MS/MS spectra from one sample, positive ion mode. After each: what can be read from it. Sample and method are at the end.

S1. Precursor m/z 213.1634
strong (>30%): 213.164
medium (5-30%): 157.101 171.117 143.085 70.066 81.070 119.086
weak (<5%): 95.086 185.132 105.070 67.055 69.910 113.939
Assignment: Precursor loses C2H4 to 185.132, C3H6 to 171.117, C4H8 to 157.101. Low-mass fragments fit 171.117 C13H15+, 157.101 C12H13+, 143.085 C11H11+, 119.086 C9H11+, 105.070 C8H9+, 95.086 C7H11+, 81.070 C6H9+, 67.055 C5H7+. Elutes at 5.3 min.

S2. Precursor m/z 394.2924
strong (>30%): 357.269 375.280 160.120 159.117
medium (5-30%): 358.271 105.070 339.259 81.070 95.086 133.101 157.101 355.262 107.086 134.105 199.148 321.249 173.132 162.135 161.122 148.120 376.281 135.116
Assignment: Low-mass fragments fit 173.132 C13H17+, 159.117 C12H15+, 157.101 C12H13+, 135.116 C10H15+, 133.101 C10H13+, 107.086 C8H11+, 105.070 C8H9+, 95.086 C7H11+, 81.070 C6H9+. Elutes at 5.3 min.

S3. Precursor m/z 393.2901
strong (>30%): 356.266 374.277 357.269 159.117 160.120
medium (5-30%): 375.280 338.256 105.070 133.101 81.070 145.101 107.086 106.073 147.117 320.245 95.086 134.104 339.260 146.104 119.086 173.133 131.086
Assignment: Low-mass fragments fit 173.133 C13H17+, 159.117 C12H15+, 147.117 C11H15+, 145.101 C11H13+, 133.101 C10H13+, 131.086 C10H11+, 119.086 C9H11+, 107.086 C8H11+, 105.070 C8H9+, 95.086 C7H11+, 81.070 C6H9+. Elutes at 5.3 min.

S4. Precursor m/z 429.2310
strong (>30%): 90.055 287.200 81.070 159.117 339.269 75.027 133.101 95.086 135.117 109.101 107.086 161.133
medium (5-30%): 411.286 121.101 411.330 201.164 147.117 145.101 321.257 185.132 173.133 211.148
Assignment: Low-mass fragments fit 173.133 C13H17+, 161.133 C12H17+, 159.117 C12H15+, 147.117 C11H15+, 145.101 C11H13+, 135.117 C10H15+, 133.101 C10H13+, 121.101 C9H13+, 109.101 C8H13+, 107.086 C8H11+, 95.086 C7H11+, 90.055 C3H8NO2+, 81.070 C6H9+. Elutes at 5.3 min.

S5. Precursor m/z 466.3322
strong (>30%): 75.027 [C3H7S+]
medium (5-30%): 92.053 [C3H10NS+] 95.086 [C7H11+] 430.315 [C27H44NOS+ (loss of 2 H2O)] 121.102 [C9H13+] 175.148 [C13H19+] 85.065 [C5H9O+] 149.093 147.116 [C11H15+] 296.866
weak (<5%): 72.996 58.955
Assignment: [M+H]+ of C27H47NO3S; a weak lead is CSCCNC(=O)CCC(C)C1CCC2C3C(O)CC4CC(O)CCC4(C)C3CCC12C or something close to it. Likely class: Steroids and steroid derivatives. Estimated probability 0.51. Elutes at 5.3 min.
Candidates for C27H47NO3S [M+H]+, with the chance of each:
  CSCCNC(=O)CCC(C)C1CCC2C3C(O)CC4CC(O)CCC4(C)C3CCC12C: 20%
  CSCCNC(=O)CCC(C)C1CCC2C3CCC4CC(O)CCC4(C)C3CC(O)C12C: 8%
  CSCCNC(=O)CCC(C)C1CCC2C3CC(O)C4CC(O)CCC4(C)C3CCC12C (in silico): 5%
  other: 67%

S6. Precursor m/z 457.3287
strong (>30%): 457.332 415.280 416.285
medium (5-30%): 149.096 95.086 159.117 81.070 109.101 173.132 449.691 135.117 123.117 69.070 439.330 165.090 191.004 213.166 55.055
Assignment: Tentative composition C27H46NaO4+. Elutes at 5.4 min.

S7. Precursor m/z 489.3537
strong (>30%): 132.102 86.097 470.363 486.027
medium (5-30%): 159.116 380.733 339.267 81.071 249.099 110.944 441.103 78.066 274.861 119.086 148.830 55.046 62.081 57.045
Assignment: Low-mass fragments fit 159.116 C12H15+, 132.102 C6H14NO2+, 119.086 C9H11+, 86.097 C5H12N+, 81.071 C6H9+, 57.045 C2H5N2+. Possible markers: 86.097 (leucine or isoleucine immonium). Elutes at 5.4 min.

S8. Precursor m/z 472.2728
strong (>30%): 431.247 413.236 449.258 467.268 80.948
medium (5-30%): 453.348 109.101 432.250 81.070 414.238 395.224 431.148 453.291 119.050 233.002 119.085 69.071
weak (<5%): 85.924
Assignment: Low-mass fragments fit 119.085 C9H11+, 109.101 C8H13+, 81.070 C6H9+, 69.071 C5H9+. Elutes at 5.4 min.

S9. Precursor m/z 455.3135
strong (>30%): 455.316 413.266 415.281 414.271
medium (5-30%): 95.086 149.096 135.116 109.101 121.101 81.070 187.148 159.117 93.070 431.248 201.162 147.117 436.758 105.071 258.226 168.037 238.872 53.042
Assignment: Tentative composition C29H43O4+. This scan alone may not settle the call. Elutes at 5.4 min.

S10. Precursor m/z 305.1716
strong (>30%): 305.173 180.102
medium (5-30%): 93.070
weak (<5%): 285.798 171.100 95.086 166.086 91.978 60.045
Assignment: Low-mass fragments fit 95.086 C7H11+, 93.070 C7H9+, 60.045 C2H6NO+. Elutes at 5.4 min.

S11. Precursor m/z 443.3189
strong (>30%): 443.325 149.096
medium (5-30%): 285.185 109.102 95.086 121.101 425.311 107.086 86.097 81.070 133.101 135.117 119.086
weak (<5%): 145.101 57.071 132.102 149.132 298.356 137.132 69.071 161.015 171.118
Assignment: Low-mass fragments fit 171.118 C13H15+, 149.132 C11H17+, 145.101 C11H13+, 137.132 C10H17+, 135.117 C10H15+, 133.101 C10H13+, 132.102 C6H14NO2+, 121.101 C9H13+, 119.086 C9H11+, 109.102 C8H13+, 107.086 C8H11+, 95.086 C7H11+, 86.097 C5H12N+, 81.070 C6H9+, 69.071 C5H9+, 57.071 C4H9+. Possible markers: 86.097 (leucine or isoleucine immonium). Elutes at 5.4 min.

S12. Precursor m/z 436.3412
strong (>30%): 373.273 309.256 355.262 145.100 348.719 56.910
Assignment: Tentative composition C26H46NO4+. This scan alone may not settle the call. Elutes at 5.4 min.

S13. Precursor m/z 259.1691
strong (>30%): 224.124 213.164 [C16H21+ (loss of CH2O2)] 259.169 [precursor] 225.132
medium (5-30%): 95.086 [C7H11+] 109.101 [C8H13+] 215.119 159.117 [C12H15+] 157.101 [C12H13+] 171.117 [C13H15+ (loss of C4H8O2)] 196.094 199.148 [C15H19+ (loss of C2H4O2)] 133.101 [C10H13+] 119.086 [C9H11+] 214.168 107.086 [C8H11+] 206.114 81.071 [C6H9+] 236.134 67.055 [C5H7+] 147.117 [C11H15+] 177.086
Assignment: Ion formula C17H23O2+; adduct and structure open. Estimated probability 1.00. Elutes at 5.4 min.

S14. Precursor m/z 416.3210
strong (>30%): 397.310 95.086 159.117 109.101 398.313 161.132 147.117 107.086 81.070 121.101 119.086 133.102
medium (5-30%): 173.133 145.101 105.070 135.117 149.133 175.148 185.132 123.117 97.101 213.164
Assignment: Low-mass fragments fit 173.133 C13H17+, 161.132 C12H17+, 159.117 C12H15+, 149.133 C11H17+, 147.117 C11H15+, 145.101 C11H13+, 135.117 C10H15+, 133.102 C10H13+, 123.117 C9H15+, 121.101 C9H13+, 119.086 C9H11+, 109.101 C8H13+, 107.086 C8H11+, 105.070 C8H9+, 97.101 C7H13+, 95.086 C7H11+, 81.070 C6H9+. Elutes at 5.4 min.

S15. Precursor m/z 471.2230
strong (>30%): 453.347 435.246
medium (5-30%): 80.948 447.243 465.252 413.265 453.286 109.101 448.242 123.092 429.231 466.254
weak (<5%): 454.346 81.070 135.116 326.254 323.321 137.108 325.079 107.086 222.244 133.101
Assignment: Precursor loses HCl to 435.246. Low-mass fragments fit 123.092 C7H11N2+, 109.101 C8H13+. Elutes at 5.4 min.

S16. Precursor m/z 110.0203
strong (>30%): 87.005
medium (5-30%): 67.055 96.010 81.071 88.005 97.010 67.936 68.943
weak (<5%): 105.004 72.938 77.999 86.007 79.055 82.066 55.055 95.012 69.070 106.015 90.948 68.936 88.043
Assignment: Reads as magnesium adduct ion (MgC2H4N3O+). This scan alone may not settle the call. Estimated probability 0.89. Elutes at 5.5 min.

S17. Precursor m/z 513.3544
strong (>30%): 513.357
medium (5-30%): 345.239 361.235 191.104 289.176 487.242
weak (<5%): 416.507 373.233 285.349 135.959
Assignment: C30H50NaO5+; most likely C30H50O5 as [M+Na]+. No structure assigned. Elutes at 5.5 min.

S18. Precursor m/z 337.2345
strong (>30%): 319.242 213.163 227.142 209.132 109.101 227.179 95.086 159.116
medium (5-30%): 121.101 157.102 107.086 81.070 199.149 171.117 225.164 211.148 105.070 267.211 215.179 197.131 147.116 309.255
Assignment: Low-mass fragments fit 121.101 C9H13+, 109.101 C8H13+, 107.086 C8H11+, 105.070 C8H9+, 95.086 C7H11+, 81.070 C6H9+. Elutes at 5.5 min.

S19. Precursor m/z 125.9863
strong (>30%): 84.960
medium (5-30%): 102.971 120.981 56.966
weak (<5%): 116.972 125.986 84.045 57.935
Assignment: Reads as calcium adduct ion (CaC3H4NO2+). Estimated probability 0.65. Elutes at 5.6 min.

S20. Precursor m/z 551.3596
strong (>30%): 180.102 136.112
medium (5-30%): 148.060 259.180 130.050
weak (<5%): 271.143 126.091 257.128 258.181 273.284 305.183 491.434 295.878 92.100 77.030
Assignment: Low-mass fragments fit 136.112 C9H14N+, 130.050 C5H8NO3+. Elutes at 5.6 min.

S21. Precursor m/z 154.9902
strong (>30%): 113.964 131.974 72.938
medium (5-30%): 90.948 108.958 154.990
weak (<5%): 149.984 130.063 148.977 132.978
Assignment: Likely inorganic or metal-containing ion. Estimated probability 0.80. Elutes at 5.7 min.

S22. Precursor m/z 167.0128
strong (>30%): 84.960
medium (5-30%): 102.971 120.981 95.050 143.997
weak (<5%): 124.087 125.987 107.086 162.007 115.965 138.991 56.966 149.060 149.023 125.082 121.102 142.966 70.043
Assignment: Likely inorganic or metal-containing ion. Estimated probability 0.80. Elutes at 5.7 min.

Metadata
Organism: Rattus norvegicus
Acquired on: Q Exactive
Sample metadata: sleep: sleep deprivation; material: feces; method: C18 reverse phase, positive mode, Q Exactive; latitude and longitude as deposited: 42.06 N, 87.67 W; extract: methanol-water methanol-water (1:1); treatment: prebiotic diet (GOS and polydextrose); time: time point 3; strain: Sprague Dawley
Study: ONR Primary - Stool and Plasma
Keywords: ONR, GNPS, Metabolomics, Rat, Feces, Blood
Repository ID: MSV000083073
